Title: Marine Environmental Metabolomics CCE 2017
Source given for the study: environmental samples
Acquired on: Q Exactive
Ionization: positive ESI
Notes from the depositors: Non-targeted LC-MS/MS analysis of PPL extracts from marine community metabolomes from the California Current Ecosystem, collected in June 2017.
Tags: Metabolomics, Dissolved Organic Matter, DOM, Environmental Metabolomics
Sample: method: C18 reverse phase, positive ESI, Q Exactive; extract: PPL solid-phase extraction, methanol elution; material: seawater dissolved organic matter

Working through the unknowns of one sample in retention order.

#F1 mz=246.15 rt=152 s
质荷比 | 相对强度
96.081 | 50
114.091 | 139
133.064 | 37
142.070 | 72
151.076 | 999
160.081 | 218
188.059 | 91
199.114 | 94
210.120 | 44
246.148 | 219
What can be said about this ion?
By mass alone: 151.076 C9H11O2+, 114.091 C6H12NO+, 96.081 C6H10N+.

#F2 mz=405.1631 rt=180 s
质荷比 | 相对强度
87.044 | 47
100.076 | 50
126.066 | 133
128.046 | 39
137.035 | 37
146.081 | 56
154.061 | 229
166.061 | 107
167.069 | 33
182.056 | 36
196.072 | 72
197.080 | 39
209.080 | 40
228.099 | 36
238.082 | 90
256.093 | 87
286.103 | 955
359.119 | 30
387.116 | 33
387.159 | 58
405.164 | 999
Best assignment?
By mass alone: 154.061 C6H8N3O2+, 146.081 C6H12NO3+, 126.066 C5H8N3O+, 100.076 C5H10NO+.

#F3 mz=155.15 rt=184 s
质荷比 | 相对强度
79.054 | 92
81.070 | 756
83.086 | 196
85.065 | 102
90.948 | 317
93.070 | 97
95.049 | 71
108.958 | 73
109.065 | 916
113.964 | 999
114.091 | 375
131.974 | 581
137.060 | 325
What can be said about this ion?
No annotation.

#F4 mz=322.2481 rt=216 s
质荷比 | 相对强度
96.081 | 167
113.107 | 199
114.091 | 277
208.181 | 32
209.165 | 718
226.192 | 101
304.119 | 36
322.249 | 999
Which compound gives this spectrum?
By mass alone: 114.091 C6H12NO+, 113.107 C6H13N2+, 96.081 C6H10N+.

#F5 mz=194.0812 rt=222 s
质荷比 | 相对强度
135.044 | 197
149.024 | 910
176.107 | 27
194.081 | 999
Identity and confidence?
No annotation.

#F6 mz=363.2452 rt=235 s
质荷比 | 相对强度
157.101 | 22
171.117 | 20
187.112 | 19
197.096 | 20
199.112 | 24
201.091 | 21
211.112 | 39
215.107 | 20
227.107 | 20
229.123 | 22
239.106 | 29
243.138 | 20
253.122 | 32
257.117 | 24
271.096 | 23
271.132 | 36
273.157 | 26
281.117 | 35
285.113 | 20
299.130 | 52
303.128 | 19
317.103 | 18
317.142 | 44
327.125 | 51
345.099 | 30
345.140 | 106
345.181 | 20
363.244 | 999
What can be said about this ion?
By mass alone: 171.117 C13H15+, 157.101 C12H13+.

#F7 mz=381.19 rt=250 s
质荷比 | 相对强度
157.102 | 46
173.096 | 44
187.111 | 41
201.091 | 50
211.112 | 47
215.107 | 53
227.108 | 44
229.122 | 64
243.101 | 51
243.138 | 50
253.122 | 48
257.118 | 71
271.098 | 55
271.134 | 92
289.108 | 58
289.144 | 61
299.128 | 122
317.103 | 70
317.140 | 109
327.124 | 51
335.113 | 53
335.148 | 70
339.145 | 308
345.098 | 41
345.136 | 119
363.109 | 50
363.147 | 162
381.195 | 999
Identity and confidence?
By mass alone: 157.102 C12H13+.

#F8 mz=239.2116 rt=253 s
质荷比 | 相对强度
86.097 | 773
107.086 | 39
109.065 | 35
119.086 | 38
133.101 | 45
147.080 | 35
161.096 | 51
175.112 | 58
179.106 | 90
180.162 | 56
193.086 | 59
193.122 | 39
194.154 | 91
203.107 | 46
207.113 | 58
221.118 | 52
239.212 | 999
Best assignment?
By mass alone: 107.086 C8H11+, 86.097 C5H12N+. Often a marker: 86.097 (leucine or isoleucine immonium); isomers are possible.

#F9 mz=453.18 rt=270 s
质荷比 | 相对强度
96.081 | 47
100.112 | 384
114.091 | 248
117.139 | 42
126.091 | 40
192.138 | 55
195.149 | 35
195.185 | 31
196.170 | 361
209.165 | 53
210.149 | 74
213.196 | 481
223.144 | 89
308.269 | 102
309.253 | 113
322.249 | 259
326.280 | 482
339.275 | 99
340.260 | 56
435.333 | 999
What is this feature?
By mass alone: 114.091 C6H12NO+, 100.112 C6H14N+.

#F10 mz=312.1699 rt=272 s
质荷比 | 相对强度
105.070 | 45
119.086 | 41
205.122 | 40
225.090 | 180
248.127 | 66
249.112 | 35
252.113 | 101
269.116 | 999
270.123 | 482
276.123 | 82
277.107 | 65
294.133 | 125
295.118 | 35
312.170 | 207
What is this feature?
Not annotated.

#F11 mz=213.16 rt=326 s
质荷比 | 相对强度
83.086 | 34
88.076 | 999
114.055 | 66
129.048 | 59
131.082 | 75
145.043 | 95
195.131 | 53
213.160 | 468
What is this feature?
By mass alone: 131.082 C5H11N2O2+, 114.055 C5H8NO2+, 88.076 C4H10NO+.

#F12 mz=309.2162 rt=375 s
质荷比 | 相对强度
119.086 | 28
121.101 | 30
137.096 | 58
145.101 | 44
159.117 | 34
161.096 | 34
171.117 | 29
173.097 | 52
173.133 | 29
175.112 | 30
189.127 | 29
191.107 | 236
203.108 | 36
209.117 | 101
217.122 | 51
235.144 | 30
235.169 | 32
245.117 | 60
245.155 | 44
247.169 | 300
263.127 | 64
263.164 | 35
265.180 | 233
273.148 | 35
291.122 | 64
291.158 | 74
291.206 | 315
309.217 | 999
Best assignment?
Reads as calcium adduct ion (CaC11H33N4O3+). Confidence 0.51.

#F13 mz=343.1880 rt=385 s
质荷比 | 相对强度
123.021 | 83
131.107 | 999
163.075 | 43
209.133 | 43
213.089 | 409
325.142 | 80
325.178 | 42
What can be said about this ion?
By mass alone: 131.107 C7H15O2+.

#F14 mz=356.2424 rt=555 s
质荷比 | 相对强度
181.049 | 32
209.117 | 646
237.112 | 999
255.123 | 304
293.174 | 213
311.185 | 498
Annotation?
Unknown.

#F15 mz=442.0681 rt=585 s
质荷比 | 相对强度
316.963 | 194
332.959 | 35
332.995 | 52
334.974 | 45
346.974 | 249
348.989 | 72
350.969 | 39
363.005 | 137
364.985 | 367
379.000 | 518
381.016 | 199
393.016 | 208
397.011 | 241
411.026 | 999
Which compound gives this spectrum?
No confident match or formula.

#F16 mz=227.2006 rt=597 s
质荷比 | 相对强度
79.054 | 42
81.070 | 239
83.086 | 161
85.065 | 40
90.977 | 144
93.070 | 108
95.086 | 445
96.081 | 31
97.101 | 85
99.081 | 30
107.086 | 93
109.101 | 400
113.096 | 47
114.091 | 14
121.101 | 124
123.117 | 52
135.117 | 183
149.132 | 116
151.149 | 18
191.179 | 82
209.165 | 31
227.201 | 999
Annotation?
By mass alone: 123.117 C9H15+, 113.096 C7H13O+, 109.101 C8H13+, 99.081 C6H11O+, 97.101 C7H13+, 95.086 C7H11+, 85.065 C5H9O+, 83.086 C6H11+, 81.070 C6H9+.

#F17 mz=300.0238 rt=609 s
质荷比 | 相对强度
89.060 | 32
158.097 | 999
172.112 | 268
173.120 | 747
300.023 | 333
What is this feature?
No confident match or formula.

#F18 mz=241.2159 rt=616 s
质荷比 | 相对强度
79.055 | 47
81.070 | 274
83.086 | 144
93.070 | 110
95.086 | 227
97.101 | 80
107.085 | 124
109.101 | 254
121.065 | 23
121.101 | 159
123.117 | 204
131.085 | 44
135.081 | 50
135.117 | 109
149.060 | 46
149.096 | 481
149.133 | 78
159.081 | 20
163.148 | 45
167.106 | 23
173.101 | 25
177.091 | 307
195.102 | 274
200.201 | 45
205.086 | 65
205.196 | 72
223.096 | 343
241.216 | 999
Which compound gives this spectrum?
By mass alone: 123.117 C9H15+, 109.101 C8H13+, 97.101 C7H13+, 95.086 C7H11+, 83.086 C6H11+, 81.070 C6H9+.
